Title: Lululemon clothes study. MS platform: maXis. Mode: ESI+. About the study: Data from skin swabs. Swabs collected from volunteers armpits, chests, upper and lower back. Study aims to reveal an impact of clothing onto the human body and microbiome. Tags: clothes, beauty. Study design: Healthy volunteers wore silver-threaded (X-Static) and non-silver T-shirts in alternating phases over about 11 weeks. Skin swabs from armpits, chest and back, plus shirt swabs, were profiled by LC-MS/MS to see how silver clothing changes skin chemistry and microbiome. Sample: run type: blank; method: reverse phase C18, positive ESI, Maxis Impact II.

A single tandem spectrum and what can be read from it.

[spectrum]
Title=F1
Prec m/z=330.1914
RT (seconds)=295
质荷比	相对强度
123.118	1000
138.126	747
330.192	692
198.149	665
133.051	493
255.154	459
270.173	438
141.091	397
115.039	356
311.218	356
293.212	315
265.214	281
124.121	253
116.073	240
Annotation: Best ion formula, uncertain: C16H28NO6+. Much of the strong signal is not assigned to this ion.
